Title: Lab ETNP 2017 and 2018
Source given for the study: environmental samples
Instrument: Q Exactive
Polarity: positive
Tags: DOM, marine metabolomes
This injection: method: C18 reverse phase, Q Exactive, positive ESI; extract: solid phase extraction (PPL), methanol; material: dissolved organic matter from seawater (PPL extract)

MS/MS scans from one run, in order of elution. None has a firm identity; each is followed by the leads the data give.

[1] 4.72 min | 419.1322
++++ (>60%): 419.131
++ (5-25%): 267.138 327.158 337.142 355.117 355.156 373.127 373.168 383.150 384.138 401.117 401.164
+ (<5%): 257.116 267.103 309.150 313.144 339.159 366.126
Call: Neutral losses: CH2O2 to 373.127, CH2O2 + H2O to 355.117.

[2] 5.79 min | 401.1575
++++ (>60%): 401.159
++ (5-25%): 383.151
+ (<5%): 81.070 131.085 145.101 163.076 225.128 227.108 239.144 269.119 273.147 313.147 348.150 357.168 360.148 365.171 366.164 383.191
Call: Best ion formula, uncertain: C20H26NaO7+.

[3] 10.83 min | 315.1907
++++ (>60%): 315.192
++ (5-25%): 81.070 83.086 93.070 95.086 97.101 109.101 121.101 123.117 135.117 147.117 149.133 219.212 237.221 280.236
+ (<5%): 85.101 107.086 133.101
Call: Low-mass fragments fit 149.133 C11H17+, 147.117 C11H15+, 135.117 C10H15+, 133.101 C10H13+, 123.117 C9H15+, 121.101 C9H13+, 109.101 C8H13+, 107.086 C8H11+, 97.101 C7H13+, 95.086 C7H11+, 93.070 C7H9+, 85.101 C6H13+, 83.086 C6H11+, 81.070 C6H9+.

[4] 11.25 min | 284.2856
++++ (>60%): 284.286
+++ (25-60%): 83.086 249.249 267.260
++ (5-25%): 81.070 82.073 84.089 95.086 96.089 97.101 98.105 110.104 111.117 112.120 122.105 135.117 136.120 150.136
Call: Best ion formula, uncertain: C18H36NO+. The selected precursor is its M+2 isotope peak.

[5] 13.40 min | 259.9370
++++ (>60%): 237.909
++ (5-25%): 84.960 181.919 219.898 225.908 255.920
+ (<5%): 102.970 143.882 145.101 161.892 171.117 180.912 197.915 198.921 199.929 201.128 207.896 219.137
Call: Reads as inorganic or metal-containing ion. Confidence 0.65.
